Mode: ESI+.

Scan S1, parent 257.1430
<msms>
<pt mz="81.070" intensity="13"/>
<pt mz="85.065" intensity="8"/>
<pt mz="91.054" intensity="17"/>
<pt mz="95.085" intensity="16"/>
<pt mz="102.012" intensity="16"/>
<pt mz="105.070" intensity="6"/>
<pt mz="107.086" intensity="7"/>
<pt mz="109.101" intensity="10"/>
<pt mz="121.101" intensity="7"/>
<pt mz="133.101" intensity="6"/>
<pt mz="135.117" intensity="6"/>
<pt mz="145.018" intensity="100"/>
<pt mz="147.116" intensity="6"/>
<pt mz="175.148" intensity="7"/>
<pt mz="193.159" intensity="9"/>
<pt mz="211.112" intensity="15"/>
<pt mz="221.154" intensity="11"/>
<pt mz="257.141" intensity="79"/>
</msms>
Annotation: By mass alone: 147.116 C11H15+, 135.117 C10H15+, 133.101 C10H13+, 121.101 C9H13+, 109.101 C8H13+, 107.086 C8H11+, 105.070 C8H9+, 95.085 C7H11+, 91.054 C7H7+, 85.065 C5H9O+, 81.070 C6H9+. Tentative formulas, best first: C11H21N4OS+, score 0.42. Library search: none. It comes off at 8.4 min.

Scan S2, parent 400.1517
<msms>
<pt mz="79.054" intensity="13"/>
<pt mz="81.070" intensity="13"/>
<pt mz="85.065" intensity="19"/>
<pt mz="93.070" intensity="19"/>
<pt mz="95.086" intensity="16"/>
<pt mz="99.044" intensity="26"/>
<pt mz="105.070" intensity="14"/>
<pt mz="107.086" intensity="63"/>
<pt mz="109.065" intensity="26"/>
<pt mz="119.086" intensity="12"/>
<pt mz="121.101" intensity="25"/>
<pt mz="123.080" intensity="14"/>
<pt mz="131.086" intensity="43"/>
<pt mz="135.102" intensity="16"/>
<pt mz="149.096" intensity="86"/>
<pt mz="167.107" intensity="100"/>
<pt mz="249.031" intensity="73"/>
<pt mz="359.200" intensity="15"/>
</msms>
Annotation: By mass alone: 167.107 C10H15O2+, 149.096 C10H13O+, 135.102 C6H15O3+, 131.086 C10H11+, 123.080 C8H11O+, 121.101 C9H13+, 119.086 C9H11+, 109.065 C7H9O+, 107.086 C8H11+, 105.070 C8H9+, 99.044 C5H7O2+, 95.086 C7H11+, 93.070 C7H9+, 85.065 C5H9O+, 81.070 C6H9+, 79.054 C6H7+. No confident formula. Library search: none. It comes off at 8.5 min.

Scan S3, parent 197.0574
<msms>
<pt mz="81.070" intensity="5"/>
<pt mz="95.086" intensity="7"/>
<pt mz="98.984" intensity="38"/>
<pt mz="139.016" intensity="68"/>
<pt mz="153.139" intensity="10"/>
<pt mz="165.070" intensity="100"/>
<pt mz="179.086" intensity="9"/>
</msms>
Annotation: No confident formula. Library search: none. It comes off at 10.0 min.

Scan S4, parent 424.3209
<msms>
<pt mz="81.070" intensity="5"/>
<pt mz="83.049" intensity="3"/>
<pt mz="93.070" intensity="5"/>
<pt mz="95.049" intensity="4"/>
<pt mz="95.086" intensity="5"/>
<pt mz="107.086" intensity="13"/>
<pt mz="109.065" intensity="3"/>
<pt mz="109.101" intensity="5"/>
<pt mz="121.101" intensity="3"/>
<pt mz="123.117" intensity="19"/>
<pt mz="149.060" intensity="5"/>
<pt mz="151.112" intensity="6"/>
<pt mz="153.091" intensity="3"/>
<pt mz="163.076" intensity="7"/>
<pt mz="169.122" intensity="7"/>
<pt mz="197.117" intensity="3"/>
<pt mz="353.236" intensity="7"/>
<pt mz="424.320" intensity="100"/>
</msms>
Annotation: Tentative formulas, best first: C28H42NO2+, score 0.87. Assuming C28H42NO2+: fragment formulas: 169.122 C10H17O2+, 163.076 C10H11O2+, 153.091 C9H13O2+, 151.112 C10H15O+, 149.060 C9H9O2+, 123.117 C9H15+, 121.101 C9H13+, 109.101 C8H13+, 109.065 C7H9O+, 107.086 C8H11+, 95.086 C7H11+, 95.049 C6H7O+, 93.070 C7H9+, 83.049 C5H7O+, 81.070 C6H9+. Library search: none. It comes off at 10.2 min.

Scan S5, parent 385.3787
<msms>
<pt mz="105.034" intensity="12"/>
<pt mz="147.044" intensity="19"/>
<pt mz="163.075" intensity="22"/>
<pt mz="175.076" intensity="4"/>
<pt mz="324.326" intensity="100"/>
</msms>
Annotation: Tentative formulas, best first: C23H49N2O2+, score 0.87. Top candidate: [M+H]+ of C23H48N2O2. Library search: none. It comes off at 10.3 min.

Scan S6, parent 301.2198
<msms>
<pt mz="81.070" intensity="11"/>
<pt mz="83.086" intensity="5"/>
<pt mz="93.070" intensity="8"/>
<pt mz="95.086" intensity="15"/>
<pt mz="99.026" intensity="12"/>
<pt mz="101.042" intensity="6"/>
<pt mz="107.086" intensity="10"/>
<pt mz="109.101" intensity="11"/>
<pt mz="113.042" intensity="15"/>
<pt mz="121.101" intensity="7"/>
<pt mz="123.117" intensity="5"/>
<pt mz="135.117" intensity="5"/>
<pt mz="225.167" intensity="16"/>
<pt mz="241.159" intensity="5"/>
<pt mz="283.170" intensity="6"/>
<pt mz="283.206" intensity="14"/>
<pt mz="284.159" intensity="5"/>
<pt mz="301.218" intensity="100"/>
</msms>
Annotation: Tentative formulas, best first: C17H33O2S+, score 0.86. Assuming C17H33O2S+: peaks explained: 225.167 C14H25S+, 135.117 C10H15+, 123.117 C9H15+, 121.101 C9H13+, 113.042 C6H9S+, 109.101 C8H13+, 107.086 C8H11+, 101.042 C5H9S+, 99.026 C5H7S+, 95.086 C7H11+, 93.070 C7H9+, 83.086 C6H11+, 81.070 C6H9+. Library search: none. It comes off at 10.3 min.

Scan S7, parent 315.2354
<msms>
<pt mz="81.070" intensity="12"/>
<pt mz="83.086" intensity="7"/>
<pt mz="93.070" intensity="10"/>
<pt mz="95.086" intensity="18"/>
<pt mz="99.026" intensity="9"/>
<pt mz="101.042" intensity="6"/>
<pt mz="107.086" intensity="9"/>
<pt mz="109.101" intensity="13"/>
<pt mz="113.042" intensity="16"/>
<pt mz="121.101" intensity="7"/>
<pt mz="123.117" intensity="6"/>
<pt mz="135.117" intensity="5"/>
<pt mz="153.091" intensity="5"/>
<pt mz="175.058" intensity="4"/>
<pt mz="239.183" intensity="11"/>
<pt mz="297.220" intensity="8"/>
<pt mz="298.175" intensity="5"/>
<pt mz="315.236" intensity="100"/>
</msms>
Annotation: Tentative formulas, best first: C18H35O2S+, score 0.59. Assuming C18H35O2S+: main product ions: 239.183 C15H27S+, 153.091 C9H13O2+, 135.117 C10H15+, 123.117 C9H15+, 121.101 C9H13+, 113.042 C6H9S+, 109.101 C8H13+, 107.086 C8H11+, 101.042 C5H9S+, 99.026 C5H7S+, 95.086 C7H11+, 93.070 C7H9+, 83.086 C6H11+, 81.070 C6H9+. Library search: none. It comes off at 10.6 min.

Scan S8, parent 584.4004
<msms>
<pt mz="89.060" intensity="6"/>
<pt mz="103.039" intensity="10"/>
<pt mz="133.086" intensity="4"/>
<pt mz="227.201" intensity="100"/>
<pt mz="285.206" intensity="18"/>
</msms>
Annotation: Tentative composition C28H58NO11+. It comes off at 10.7 min.
Peaks:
  89.060 C4H9O2+
  103.039 C4H7O3+
  133.086 C6H13O3+
  227.201 C14H27O2+
  285.206 C16H29O4+

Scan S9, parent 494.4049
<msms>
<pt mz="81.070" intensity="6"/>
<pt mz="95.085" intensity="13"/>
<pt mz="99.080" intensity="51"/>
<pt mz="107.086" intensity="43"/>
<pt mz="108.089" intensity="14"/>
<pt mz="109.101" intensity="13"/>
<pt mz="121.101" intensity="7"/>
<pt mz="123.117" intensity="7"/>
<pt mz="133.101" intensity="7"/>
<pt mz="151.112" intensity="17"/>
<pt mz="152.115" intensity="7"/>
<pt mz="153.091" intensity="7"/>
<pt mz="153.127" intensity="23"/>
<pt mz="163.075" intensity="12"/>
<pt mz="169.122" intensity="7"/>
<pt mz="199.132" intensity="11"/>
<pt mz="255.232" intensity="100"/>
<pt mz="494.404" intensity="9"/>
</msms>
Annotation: Tentative composition C26H56NO7+. Another ion of the same compound would help confirm this. It comes off at 11.1 min.
Peaks:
  81.070 C6H9+
  95.085 C7H11+
  99.080 C6H11O+
  107.086 C8H11+
  109.101 C8H13+
  121.101 C9H13+
  123.117 C9H15+
  133.101 C10H13+
  151.112 C10H15O+
  153.091 C9H13O2+
  153.127 C10H17O+
  163.075 C10H11O2+
  169.122 C10H17O2+
  199.132 C11H19O3+
  255.232 C16H31O2+
  494.404 precursor

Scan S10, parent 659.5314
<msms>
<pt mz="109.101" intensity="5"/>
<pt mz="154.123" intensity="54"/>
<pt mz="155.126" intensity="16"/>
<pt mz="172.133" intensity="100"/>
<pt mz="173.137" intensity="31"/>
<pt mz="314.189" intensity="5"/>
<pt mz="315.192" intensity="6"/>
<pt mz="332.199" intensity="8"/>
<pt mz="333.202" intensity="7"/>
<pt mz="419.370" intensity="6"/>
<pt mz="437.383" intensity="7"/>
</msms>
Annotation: By mass alone: 172.133 C9H18NO2+, 154.123 C9H16NO+, 109.101 C8H13+. No confident formula. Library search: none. It comes off at 11.6 min.

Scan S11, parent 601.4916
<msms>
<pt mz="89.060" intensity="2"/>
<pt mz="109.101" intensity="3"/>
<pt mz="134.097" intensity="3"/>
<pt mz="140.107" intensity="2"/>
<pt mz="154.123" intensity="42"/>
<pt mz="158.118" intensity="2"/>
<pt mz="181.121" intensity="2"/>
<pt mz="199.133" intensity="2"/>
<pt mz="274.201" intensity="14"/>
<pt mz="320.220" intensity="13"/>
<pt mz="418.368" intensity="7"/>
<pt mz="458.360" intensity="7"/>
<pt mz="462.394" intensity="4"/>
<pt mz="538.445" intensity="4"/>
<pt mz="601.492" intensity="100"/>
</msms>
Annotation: By mass alone: 154.123 C9H16NO+, 134.097 C9H12N+, 109.101 C8H13+, 89.060 C4H9O2+. No confident formula. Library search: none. It comes off at 12.0 min.

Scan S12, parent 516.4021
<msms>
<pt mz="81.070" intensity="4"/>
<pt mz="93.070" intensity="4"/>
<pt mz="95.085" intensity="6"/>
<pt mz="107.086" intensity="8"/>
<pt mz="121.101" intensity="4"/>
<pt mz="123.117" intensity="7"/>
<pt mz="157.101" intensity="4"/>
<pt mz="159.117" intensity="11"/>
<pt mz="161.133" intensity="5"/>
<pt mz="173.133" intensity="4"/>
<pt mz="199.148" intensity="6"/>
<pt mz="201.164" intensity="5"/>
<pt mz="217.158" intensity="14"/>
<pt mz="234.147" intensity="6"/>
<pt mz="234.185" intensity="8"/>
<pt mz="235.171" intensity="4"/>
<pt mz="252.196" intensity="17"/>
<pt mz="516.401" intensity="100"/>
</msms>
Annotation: By mass alone: 173.133 C13H17+, 161.133 C12H17+, 159.117 C12H15+, 157.101 C12H13+, 123.117 C9H15+, 121.101 C9H13+, 107.086 C8H11+, 95.085 C7H11+, 93.070 C7H9+, 81.070 C6H9+. No confident formula. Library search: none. It comes off at 12.1 min.

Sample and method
Source given for the study: environmental samples
Instrument: Q Exactive
Study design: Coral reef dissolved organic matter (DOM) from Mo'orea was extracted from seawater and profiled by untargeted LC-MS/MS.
Material: seawater DOM (PPL extract)
Method: Q Exactive LC-MS/MS, PPL extract
Setting: coral reef, Mo'orea
Dataset: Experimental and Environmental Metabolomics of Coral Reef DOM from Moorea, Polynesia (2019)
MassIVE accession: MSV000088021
